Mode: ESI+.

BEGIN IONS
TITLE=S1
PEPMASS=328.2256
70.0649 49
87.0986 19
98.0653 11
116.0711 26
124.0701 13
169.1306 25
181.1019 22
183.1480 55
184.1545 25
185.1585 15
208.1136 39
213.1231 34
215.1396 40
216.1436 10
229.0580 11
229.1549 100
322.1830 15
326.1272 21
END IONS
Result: Tentative composition C16H30N3O4+. Estimated probability 0.58. Observed at 130 s.
Structure candidates for C16H29N3O4 [M+H]+, most likely first: Diprotin B, CC(C)CC(NC(=O)C1CCCN1C(=O)C(N)C(C)C)C(=O)O (31%) | CCC(C)C(NC(=O)C1CCCN1C(=O)C(N)C(C)C)C(=O)O (8%) | something else (61%)
Annotated peaks: 70.0649 C4H8N+ | 116.0711 C5H10NO2+ | 181.1019 C14H13+ | 183.1480 C10H19N2O+ | 213.1231 C10H17N2O3+ | 215.1396 C10H19N2O3+ | 229.1549 C11H21N2O3+ (C5H9NO lost)

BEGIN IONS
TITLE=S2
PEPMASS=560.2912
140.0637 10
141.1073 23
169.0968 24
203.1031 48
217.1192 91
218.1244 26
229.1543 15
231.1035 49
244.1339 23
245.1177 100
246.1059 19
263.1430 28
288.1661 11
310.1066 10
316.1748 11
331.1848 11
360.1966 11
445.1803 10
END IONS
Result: Ion C24H42N5O10+, likely [M+H]+ of C24H41N5O10; structure open. Class: Polypeptides. A better scan would help confirm this. Estimated probability 0.92. Observed at 132 s.
Structure candidates for C24H41N5O10 [M+H]+, most likely first: CCC(C)C(NC(=O)C(CCC(=O)O)NC(=O)C(N)C(C)O)C(=O)N1CCCC1C(=O)NC(C(=O)O)C(C)O (in silico) (11%) | CC(C)CC(NC(=O)C(CCC(=O)O)NC(=O)C(N)C(C)O)C(=O)N1CCCC1C(=O)NC(C(=O)O)C(C)O (in silico) (7%) | something else (82%)
Annotated peaks: 169.0968 C8H13N2O2+ | 203.1031 C8H15N2O4+ | 217.1192 C9H17N2O4+ | 229.1543 C11H21N2O3+ | 231.1035 C14H15O3+ | 244.1339 C15H18NO2+ | 245.1177 C15H17O3+ | 263.1430 C19H19O+ | 288.1661 C11H22N5O4+ | 310.1066 C13H16N3O6+ | 360.1966 C12H30N3O9+ | 445.1803 C19H29N2O10+

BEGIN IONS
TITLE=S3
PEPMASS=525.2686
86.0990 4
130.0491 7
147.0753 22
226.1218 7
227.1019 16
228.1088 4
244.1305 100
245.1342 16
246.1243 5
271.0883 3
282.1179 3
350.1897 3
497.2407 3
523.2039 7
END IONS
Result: Ion C23H37N6O8+, likely [M+H]+ of C23H36N6O8; structure open. Estimated probability 0.85. Observed at 135 s.
Structure candidates for C23H36N6O8 [M+H]+, most likely first: CC(C)CC(NC(=O)CNC(=O)C1CCC(=O)N1)C(=O)N1CCCC1C(=O)NC(CCC(N)=O)C(=O)O (in silico) (6%) | CCC(C)C(NC(=O)CNC(=O)C1CCC(=O)N1)C(=O)N1CCCC1C(=O)NC(CCC(N)=O)C(=O)O (in silico) (4%) | something else (90%)
Annotated peaks: 130.0491 C5H8NO3+ | 147.0753 C5H11N2O3+ | 226.1218 C15H16NO+ | 246.1243 C13H16N3O2+

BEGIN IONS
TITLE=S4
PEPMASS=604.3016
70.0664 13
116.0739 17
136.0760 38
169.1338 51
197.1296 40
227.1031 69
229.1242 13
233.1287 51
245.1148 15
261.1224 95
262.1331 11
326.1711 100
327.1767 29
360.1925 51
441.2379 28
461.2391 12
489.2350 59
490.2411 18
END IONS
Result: Ion C29H42N5O9+, likely [M+H]+ of C29H41N5O9; structure open. A better scan would help confirm this. Estimated probability 0.81. Observed at 137 s.
Structure candidates for C29H41N5O9 [M+H]+, most likely first: beta-casochemotide-1, CC(C)C(NC(=O)C1CCCN1C(=O)C(N)Cc1ccc(O)cc1)C(=O)NC(CCC(=O)O)C(=O)N1CCCC1C(=O)O (19%) | CC(C)C(NC(=O)C(CCC(=O)O)NC(=O)C1CCCN1C(=O)C(N)Cc1ccc(O)cc1)C(=O)N1CCCC1C(=O)O (in silico) (4%) | something else (77%)
Annotated peaks: 70.0664 C4H8N+ | 136.0760 C8H10NO+ | 169.1338 C9H17N2O+ | 197.1296 C10H17N2O2+ | 227.1031 C10H15N2O4+ | 229.1242 C15H17O2+ | 233.1287 C13H17N2O2+ | 262.1331 C17H16N3+ | 489.2350 C24H33N4O7+

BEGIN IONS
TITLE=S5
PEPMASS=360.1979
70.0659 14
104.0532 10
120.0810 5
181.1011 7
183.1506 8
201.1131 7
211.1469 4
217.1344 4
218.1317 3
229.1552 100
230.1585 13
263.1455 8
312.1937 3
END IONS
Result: Tentative composition C16H30N3O4S+. A better scan would help confirm this. Estimated probability 0.66. Observed at 138 s.
Structure candidates for C16H29N3O4S [M+H]+, most likely first: Met-Pro-Ile, CCC(C)C(NC(=O)C1CCCN1C(=O)C(N)CCSC)C(=O)O (24%) | Met-Pro-Leu, CSCCC(N)C(=O)N1CCCC1C(=O)NC(CC(C)C)C(=O)O (6%) | CSCCC(N)C(=O)N1CCC(C(=O)NC(C(=O)O)C(C)C)CC1 (3%) | something else (67%)
Annotated peaks: 70.0659 C4H8N+ | 104.0532 C4H10NS+ | 120.0810 C8H10N+ | 183.1506 C10H19N2O+ | 201.1131 C10H17O4+ | 229.1552 C11H21N2O3+

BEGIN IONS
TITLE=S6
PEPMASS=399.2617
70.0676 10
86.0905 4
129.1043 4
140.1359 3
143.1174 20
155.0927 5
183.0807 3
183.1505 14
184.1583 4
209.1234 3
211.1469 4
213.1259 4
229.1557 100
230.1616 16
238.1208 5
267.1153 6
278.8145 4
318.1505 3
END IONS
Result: Ion C19H35N4O5+, likely [M+H]+ of C19H34N4O5; structure open. Estimated probability 0.80. Observed at 139 s.
Structure candidates for C19H34N4O5 [M+H]+, most likely first: CCC(C)C(NC(=O)C1CCCN1C(=O)C(NC(=O)C(C)N)C(C)C)C(=O)O (15%) | something else (85%)
Annotated peaks: 143.1174 C7H15N2O+ | 155.0927 C6H11N4O+ | 183.1505 C10H19N2O+ | 229.1557 C11H21N2O3+

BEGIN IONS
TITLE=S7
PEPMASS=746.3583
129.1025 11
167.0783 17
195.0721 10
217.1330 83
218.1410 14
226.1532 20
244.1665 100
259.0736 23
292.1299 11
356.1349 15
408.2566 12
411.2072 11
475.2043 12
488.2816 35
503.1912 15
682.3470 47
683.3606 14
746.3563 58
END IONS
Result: Tentative composition C35H52N7O9S+. A better scan would help confirm this. Estimated probability 0.63. Observed at 139 s.
Structure candidates for C35H51N7O9S [M+H]+, most likely first: CS(=O)CCC(NC(=O)C1CCC(=O)N1)C(=O)N1CCCC1C(=O)NC(Cc1ccccc1)C(=O)N1CCCC1C(=O)NC(CCCCN)C(=O)O (in silico) (10%) | something else (90%)
Annotated peaks: 129.1025 C6H13N2O+ | 217.1330 C13H17N2O+ | 244.1665 C11H22N3O3+ | 746.3563 C35H52N7O9S+ precursor

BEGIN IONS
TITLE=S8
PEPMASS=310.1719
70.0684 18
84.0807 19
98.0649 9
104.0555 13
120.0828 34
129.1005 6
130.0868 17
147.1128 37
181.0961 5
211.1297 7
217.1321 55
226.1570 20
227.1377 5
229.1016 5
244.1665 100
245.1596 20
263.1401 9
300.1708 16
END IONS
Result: Tentative composition C19H21FN3+. A better scan would help confirm this. Much of the strong signal is not assigned to this ion. Observed at 140 s.

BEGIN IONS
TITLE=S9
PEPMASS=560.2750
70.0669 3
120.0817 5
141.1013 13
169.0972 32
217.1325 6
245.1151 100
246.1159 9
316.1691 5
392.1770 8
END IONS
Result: Likely CC(N)C(=O)N1CCCC1C(=O)NC(Cc1ccccc1)C(=O)N1CCCC1C(=O)NC(CCC(=O)O)C(=O)O or a close isomer (C27H37N5O8, [M+H]+). Estimated probability 0.78. Observed at 141 s.
Structure candidates for C27H37N5O8 [M+H]+, most likely first: CC(N)C(=O)N1CCCC1C(=O)NC(Cc1ccccc1)C(=O)N1CCCC1C(=O)NC(CCC(=O)O)C(=O)O (78%) | something else (22%)
Annotated peaks: 120.0817 C8H10N+ | 141.1013 C7H13N2O+ | 169.0972 C8H13N2O2+ | 217.1325 C13H17N2O+

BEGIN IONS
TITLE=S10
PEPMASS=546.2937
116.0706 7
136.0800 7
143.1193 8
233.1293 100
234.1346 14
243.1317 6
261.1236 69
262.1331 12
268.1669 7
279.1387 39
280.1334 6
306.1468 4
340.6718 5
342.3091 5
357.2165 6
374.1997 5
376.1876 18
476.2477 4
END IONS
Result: [M+H]+ of C27H39N5O7; a weak lead is CC(N)C(=O)NC(C(=O)N1CCCC1C(=O)NC(Cc1ccc(O)cc1)C(=O)N1CCCC1C(=O)O)C(C)C or something close to it. Class: Polypeptides. Estimated probability 0.59. Observed at 143 s.
Structure candidates for C27H39N5O7 [M+H]+, most likely first: CC(N)C(=O)NC(C(=O)N1CCCC1C(=O)NC(Cc1ccc(O)cc1)C(=O)N1CCCC1C(=O)O)C(C)C (59%) | something else (41%)
Annotated peaks: 116.0706 C5H10NO2+ | 143.1193 C7H15N2O+ | 233.1293 C13H17N2O2+ | 261.1236 C14H17N2O3+ | 262.1331 C17H16N3+ | 279.1387 C19H19O2+ | 280.1334 C18H18NO2+ | 476.2477 C23H34N5O6+ (C4H6O lost)

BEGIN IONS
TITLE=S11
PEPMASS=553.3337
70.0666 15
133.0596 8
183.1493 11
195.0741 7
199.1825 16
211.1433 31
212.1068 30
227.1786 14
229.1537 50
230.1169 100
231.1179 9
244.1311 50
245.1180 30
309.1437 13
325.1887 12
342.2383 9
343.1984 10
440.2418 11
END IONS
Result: Ion C26H45N6O7+, likely [M+H]+ of C26H44N6O7; structure open. Estimated probability 0.75. Observed at 144 s.
Annotated peaks: 70.0666 C4H8N+ | 133.0596 C4H9N2O3+ | 183.1493 C10H19N2O+ | 199.1825 C11H23N2O+ | 211.1433 C11H19N2O2+ | 212.1068 C14H14NO+ | 227.1786 C17H23+ | 229.1537 C11H21N2O3+ | 230.1169 C14H16NO2+ | 325.1887 C15H25N4O4+

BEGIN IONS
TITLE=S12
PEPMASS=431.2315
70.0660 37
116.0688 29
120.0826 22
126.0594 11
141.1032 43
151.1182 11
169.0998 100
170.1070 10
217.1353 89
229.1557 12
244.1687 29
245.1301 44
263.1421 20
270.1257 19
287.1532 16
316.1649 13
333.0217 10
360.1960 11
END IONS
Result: Ion C22H31N4O5+, likely [M+H]+ of C22H30N4O5; structure open. A better scan would help confirm this. Estimated probability 0.88. Observed at 145 s.
Structure candidates for C22H30N4O5 [M+H]+, most likely first: CC(N)C(=O)N1CCCC1C(=O)NC(Cc1ccccc1)C(=O)N1CCCC1C(=O)O (in silico) (17%) | something else (83%)
Annotated peaks: 70.0660 C4H8N+ | 120.0826 C8H10N+ | 141.1032 C7H13N2O+ | 151.1182 C4H15N4O2+ | 169.0998 C13H13+ | 217.1353 C13H17N2O+ | 229.1557 C11H21N2O3+ | 244.1687 C16H22NO+ | 263.1421 C19H19O+ | 316.1649 C17H22N3O3+

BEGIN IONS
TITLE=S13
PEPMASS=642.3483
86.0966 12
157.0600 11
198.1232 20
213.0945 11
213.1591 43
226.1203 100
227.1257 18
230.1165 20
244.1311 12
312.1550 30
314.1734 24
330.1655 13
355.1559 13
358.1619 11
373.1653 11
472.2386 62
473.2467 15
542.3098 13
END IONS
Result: Tentative composition C28H48N7O10+. A better scan would help confirm this. Estimated probability 0.76. Observed at 145 s.
Annotated peaks: 86.0966 C5H12N+ | 157.0600 C6H9N2O3+ | 198.1232 C9H16N3O2+ | 213.1591 C11H21N2O2+ | 473.2467 C22H37N2O9+

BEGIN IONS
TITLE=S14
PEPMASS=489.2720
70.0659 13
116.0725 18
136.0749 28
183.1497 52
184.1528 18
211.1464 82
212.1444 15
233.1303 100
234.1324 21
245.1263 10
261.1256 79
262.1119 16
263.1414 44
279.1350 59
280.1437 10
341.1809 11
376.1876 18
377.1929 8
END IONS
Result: Ion C25H37N4O6+, likely [M+H]+ of C25H36N4O6; structure open. A better scan would help confirm this. Estimated probability 0.75. Observed at 147 s.
Structure candidates for C25H36N4O6 [M+H]+, most likely first: CC(C)CC(N)C(=O)N1CCCC1C(=O)NC(Cc1ccc(O)cc1)C(=O)N1CCCC1C(=O)O (24%) | CCC(C)C(N)C(=O)N1CCCC1C(=O)NC(Cc1ccc(O)cc1)C(=O)N1CCCC1C(=O)O (in silico) (4%) | something else (72%)
Annotated peaks: 70.0659 C4H8N+ | 116.0725 C5H10NO2+ | 136.0749 C8H10NO+ | 183.1497 C10H19N2O+ | 212.1444 C15H18N+ | 280.1437 C17H18N3O+ | 341.1809 C15H25N4O5+

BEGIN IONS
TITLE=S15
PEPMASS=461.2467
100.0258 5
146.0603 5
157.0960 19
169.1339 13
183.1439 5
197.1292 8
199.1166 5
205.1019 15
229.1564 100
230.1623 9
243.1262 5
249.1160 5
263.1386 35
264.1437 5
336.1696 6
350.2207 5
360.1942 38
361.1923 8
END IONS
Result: Ion C20H37N4O6S+, likely [M+H]+ of C20H36N4O6S; structure open. A better scan would help confirm this. Estimated probability 0.82. Observed at 147 s.
Structure candidates for C20H36N4O6S [M+H]+, most likely first: CCC(C)C(NC(=O)C1CCCN1C(=O)C(CCSC)NC(=O)C(N)C(C)O)C(=O)O (in silico) (9%) | CSCCC(NC(=O)C(N)C(C)O)C(=O)N1CCCC1C(=O)NC(CC(C)C)C(=O)O (in silico) (4%) | something else (87%)
Annotated peaks: 146.0603 C9H8NO+ | 157.0960 C7H13N2O2+ | 169.1339 C9H17N2O+ | 197.1292 C10H17N2O2+ | 263.1386 C14H19N2O3+ | 361.1923 C15H29N4O4S+

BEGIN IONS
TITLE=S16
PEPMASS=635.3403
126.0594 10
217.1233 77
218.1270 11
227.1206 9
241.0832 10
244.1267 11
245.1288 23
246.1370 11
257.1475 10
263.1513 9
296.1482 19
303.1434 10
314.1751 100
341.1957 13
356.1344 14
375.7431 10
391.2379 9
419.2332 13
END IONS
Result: Tentative composition C30H47N6O9+. A better scan would help confirm this. Estimated probability 0.73. Observed at 148 s.
Annotated peaks: 217.1233 C14H17O2+ | 245.1288 C14H17N2O2+ | 246.1370 C12H16N5O+ | 314.1751 C19H24NO3+ | 419.2332 C21H31N4O5+

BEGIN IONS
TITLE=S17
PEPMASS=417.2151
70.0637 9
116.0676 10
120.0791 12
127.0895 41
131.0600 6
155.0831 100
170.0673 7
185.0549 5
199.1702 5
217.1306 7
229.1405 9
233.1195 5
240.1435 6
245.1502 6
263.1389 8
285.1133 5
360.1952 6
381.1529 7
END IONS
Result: Tentative composition C21H29N4O5+. A better scan would help confirm this. Estimated probability 0.77. Observed at 149 s.
Structure candidates for C21H28N4O5 [M+H]+, most likely first: NC(Cc1ccccc1)C(=O)N1CCCC1C(=O)NCC(=O)N1CCCC1C(=O)O (23%) | NCC(=O)N1CCCC1C(=O)NC(Cc1ccccc1)C(=O)N1CCCC1C(=O)O (in silico) (5%) | something else (72%)
Annotated peaks: 70.0637 C4H8N+ | 120.0791 C8H10N+ | 131.0600 C8H7N2+ | 155.0831 C7H11N2O2+ | 185.0549 C7H9N2O4+ | 199.1702 C12H23O2+ | 217.1306 C8H17N4O3+ | 245.1502 C11H21N2O4+ | 263.1389 C14H19N2O3+ | 360.1952 C19H26N3O4+ (C2H3NO lost)

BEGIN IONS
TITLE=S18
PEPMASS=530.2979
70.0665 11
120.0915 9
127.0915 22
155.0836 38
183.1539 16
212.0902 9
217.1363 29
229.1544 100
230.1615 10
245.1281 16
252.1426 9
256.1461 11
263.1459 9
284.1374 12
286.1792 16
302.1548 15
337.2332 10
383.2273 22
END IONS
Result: Tentative composition C27H40N5O6+. Estimated probability 0.57. Observed at 154 s.
Structure candidates for C27H39N5O6 [M+H]+, most likely first: CCC(C)C(NC(=O)C1CCCN1C(=O)C(Cc1ccccc1)NC(=O)C1CCCN1C(=O)CN)C(=O)O (11%) | CC(C)CC(NC(=O)C1CCCN1C(=O)CNC(=O)C(Cc1ccccc1)NC(=O)C1CCCN1)C(=O)O (in silico) (5%) | CC(C)CC(NC(=O)C1CCCN1C(=O)C(Cc1ccccc1)NC(=O)C1CCCN1C(=O)CN)C(=O)O (4%) | something else (80%)
Annotated peaks: 70.0665 C4H8N+ | 155.0836 C12H11+ | 229.1544 C11H21N2O3+ | 230.1615 C9H20N5O2+ | 245.1281 C14H17N2O2+ | 256.1461 C15H18N3O+ | 337.2332 C15H33N2O6+

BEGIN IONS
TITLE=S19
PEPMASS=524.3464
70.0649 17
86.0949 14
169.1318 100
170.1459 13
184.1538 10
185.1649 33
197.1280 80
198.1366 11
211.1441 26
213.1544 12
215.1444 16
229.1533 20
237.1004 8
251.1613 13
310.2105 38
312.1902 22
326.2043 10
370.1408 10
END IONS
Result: [M+H]+ of C26H45N5O6; a weak lead is CC(C)CC(NC(=O)C(N)C(C)C)C(=O)N1CCCC1C(=O)NC(C(=O)N1CCCC1C(=O)O)C(C)C or something close to it. A better scan would help confirm this. Estimated probability 0.53. Observed at 158 s.
Structure candidates for C26H45N5O6 [M+H]+, most likely first: CC(C)CC(NC(=O)C(N)C(C)C)C(=O)N1CCCC1C(=O)NC(C(=O)N1CCCC1C(=O)O)C(C)C (53%) | CCC(C)C(NC(=O)C(N)C(C)C)C(=O)N1CCCC1C(=O)NC(C(=O)N1CCCC1C(=O)O)C(C)C (in silico) (3%) | something else (44%)
Annotated peaks: 70.0649 C4H8N+ | 86.0949 C5H12N+ | 184.1538 C8H18N5+ | 185.1649 C10H21N2O+ | 197.1280 C10H17N2O2+ | 211.1441 C11H19N2O2+ | 215.1444 C15H19O+ | 229.1533 C11H21N2O3+

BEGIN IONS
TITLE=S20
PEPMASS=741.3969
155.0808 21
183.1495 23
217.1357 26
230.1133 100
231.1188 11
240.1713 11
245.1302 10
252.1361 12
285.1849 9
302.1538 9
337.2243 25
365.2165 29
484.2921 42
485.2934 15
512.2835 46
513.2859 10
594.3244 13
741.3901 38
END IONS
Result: [M+H]+ of C36H52N8O9; a weak lead is CCC(C)C(NC(=O)C1CCCN1C(=O)CNC(=O)C1CCCN1C(=O)C(N)Cc1ccccc1)C(=O)N1CCCC1C(=O)NC(CC(N)=O)C(=O)O or something close to it. Estimated probability 0.64. Observed at 162 s.
Structure candidates for C36H52N8O9 [M+H]+, most likely first: CCC(C)C(NC(=O)C1CCCN1C(=O)CNC(=O)C1CCCN1C(=O)C(N)Cc1ccccc1)C(=O)N1CCCC1C(=O)NC(CC(N)=O)C(=O)O (64%) | CC(C)CC(NC(=O)C1CCCN1C(=O)CNC(=O)C1CCCN1C(=O)C(N)Cc1ccccc1)C(=O)N1CCCC1C(=O)NC(CC(N)=O)C(=O)O (in silico) (3%) | something else (33%)
Annotated peaks: 155.0808 C7H11N2O2+ | 183.1495 C10H19N2O+ | 217.1357 C13H17N2O+ | 240.1713 C12H22N3O2+ | 741.3901 C36H53N8O9+ precursor

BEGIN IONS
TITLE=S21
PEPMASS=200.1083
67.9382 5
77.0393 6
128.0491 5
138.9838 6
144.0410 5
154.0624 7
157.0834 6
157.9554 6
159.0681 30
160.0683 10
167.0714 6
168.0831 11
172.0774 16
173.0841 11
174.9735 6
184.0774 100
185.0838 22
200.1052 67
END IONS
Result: Tentative composition C13H14NO+. A better scan would help confirm this. Estimated probability 0.82. Observed at 168 s.
Annotated peaks: 77.0393 C6H5+ | 128.0491 C9H6N+ (C4H8O lost) | 172.0774 C11H10NO+ (C2H4 lost) | 184.0774 C12H10NO+ (CH4 lost) | 200.1052 C13H14NO+ precursor

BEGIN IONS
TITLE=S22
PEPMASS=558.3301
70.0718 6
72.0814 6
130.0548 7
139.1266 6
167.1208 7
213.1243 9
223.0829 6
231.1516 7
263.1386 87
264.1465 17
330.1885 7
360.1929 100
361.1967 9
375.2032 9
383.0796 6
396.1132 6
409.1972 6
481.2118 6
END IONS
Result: Likely CC(C)C(N)C(=O)NC(C(=O)N1CCCC1C(=O)N1CCCC1C(=O)NC(Cc1ccccc1)C(=O)O)C(C)C or a close isomer (C29H43N5O6, [M+H]+). A better scan would help confirm this. Estimated probability 0.71. Observed at 170 s.
Structure candidates for C29H43N5O6 [M+H]+, most likely first: CC(C)C(N)C(=O)NC(C(=O)N1CCCC1C(=O)N1CCCC1C(=O)NC(Cc1ccccc1)C(=O)O)C(C)C (71%) | something else (29%)
Annotated peaks: 72.0814 C4H10N+ | 213.1243 C10H17N2O3+ | 223.0829 C9H11N4O3+ | 231.1516 C14H19N2O+ | 263.1386 C14H19N2O3+ | 360.1929 C19H26N3O4+ | 375.2032 C19H27N4O4+ | 409.1972 C25H29O5+

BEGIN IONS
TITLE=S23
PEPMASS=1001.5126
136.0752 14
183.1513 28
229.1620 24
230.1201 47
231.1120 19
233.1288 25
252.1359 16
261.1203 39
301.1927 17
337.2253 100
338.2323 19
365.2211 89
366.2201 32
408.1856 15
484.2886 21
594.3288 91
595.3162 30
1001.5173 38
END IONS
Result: Tentative composition C50H69N10O12+. A better scan would help confirm this. Estimated probability 0.79. Observed at 173 s.
Structure candidates for C50H68N10O12 [M+H]+, most likely first: CCC(C)C(NC(=O)C1CCCN1C(=O)CNC(=O)C1CCCN1C(=O)C(Cc1ccccc1)NC(=O)C1CCCN1C(=O)C(N)Cc1ccc(O)cc1)C(=O)N1CCCC1C(=O)NC(CC(N)=O)C(=O)O (22%) | something else (78%)
Annotated peaks: 136.0752 C8H10NO+ | 183.1513 C10H19N2O+ | 233.1288 C13H17N2O2+ | 1001.5173 C50H69N10O12+ precursor

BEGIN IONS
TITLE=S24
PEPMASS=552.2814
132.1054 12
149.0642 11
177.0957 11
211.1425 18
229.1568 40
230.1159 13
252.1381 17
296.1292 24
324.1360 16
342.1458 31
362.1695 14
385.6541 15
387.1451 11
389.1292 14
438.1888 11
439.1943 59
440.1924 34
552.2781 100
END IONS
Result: Ion C27H39N5NaO6+, likely [M+Na]+ of C27H39N5O6; structure open. A better scan would help confirm this. Estimated probability 0.84. Observed at 173 s.
Structure candidates for C27H39N5O6 [M+Na]+, most likely first: CC(C)CC(NC(=O)C1CCCN1C(=O)C(Cc1ccccc1)NC(=O)C1CCCN1C(=O)CN)C(=O)O (5%) | CCC(C)C(NC(=O)C1CCCN1C(=O)C(Cc1ccccc1)NC(=O)C1CCCN1C(=O)CN)C(=O)O (4%) | CCC(C)C(NC(=O)C1CCCN1C(=O)C(Cc1ccccc1)NC(=O)CNC(=O)C1CCCN1)C(=O)O (in silico) (4%) | something else (87%)
Annotated peaks: 296.1292 C18H18NO3+ | 324.1360 C18H18N3O3+ | 552.2781 C27H39N5NaO6+ precursor

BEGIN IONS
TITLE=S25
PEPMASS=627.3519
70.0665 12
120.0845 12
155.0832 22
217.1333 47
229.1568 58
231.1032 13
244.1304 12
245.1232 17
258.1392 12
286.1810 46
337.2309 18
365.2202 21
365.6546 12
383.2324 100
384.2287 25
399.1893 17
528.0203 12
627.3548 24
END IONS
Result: Likely Isoleucine, L-prolyl-phenylalanyl-prolylglycyl-prolyl-, CCC(C)C(NC(=O)C1CCCN1C(=O)CNC(=O)C1CCCN1C(=O)C(Cc1ccccc1)NC(=O)C1CCCN1)C(=O)O or a close isomer (C32H46N6O7, [M+H]+). Estimated probability 0.71. Observed at 175 s.
Structure candidates for C32H46N6O7 [M+H]+, most likely first: Isoleucine, L-prolyl-phenylalanyl-prolylglycyl-prolyl-, CCC(C)C(NC(=O)C1CCCN1C(=O)CNC(=O)C1CCCN1C(=O)C(Cc1ccccc1)NC(=O)C1CCCN1)C(=O)O (71%) | something else (29%)
Annotated peaks: 70.0665 C4H8N+ | 155.0832 C7H11N2O2+ | 217.1333 C13H17N2O+ | 258.1392 C6H20N5O6+ | 286.1810 C18H24NO2+ | 627.3548 C32H47N6O7+ precursor

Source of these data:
Organism or sample type: Pseudomonas aeruginosa
Instrument: microTOF LC
Preparation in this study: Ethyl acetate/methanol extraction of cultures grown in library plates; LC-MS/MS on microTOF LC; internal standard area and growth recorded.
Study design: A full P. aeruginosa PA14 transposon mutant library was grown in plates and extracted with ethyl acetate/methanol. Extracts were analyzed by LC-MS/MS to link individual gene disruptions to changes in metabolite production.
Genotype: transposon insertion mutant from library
Strain: PA14
Extract: ethyl acetate/methanol
Title: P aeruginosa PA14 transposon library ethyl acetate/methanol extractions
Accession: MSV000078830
